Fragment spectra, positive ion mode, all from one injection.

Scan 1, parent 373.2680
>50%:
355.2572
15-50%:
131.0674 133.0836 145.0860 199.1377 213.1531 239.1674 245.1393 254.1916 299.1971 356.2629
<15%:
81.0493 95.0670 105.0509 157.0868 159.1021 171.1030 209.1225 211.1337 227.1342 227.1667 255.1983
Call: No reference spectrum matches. Formula candidates: C19H37N2O5+ (54% of fragment height). If right, neutral C19H36N2O5, [M+H]+. Assuming C19H37N2O5+: peaks explained: 355.2572 C19H35N2O4+, 299.1971 C15H27N2O4+, 254.1916 C18H24N+, 245.1393 C12H21O5+, 211.1337 C12H19O3+, 159.1021 C8H15O3+, 157.0868 C8H13O3+, 145.0860 C7H13O3+. Mass differences fit H2O to 355.2572. Retention 4.6 min.

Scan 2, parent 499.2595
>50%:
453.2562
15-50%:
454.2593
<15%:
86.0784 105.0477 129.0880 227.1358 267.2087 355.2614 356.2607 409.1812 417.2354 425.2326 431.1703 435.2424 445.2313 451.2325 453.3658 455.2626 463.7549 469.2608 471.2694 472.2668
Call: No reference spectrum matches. Formula candidates: C28H36FN2O5+ (66% of fragment height). Retention 4.7 min.

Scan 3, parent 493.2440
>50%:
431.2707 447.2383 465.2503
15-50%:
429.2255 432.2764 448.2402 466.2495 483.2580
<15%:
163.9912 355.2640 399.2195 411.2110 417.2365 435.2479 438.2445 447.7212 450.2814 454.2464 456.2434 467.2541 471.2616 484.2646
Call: Ion formula probably C27H33N4O5+. A better scan would help confirm this. Retention 4.7 min.

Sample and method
Acquired on: maXis
Preparation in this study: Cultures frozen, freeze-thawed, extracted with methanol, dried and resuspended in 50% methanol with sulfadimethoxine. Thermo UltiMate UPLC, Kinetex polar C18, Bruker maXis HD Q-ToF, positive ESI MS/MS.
Strain: Propionibacterium acnes HL005PA1
Method: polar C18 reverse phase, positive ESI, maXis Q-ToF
Run type: medium control
Time: 72 h anaerobic incubation
Extract: methanol
Medium: reinforced clostridial medium with bile salts
Project: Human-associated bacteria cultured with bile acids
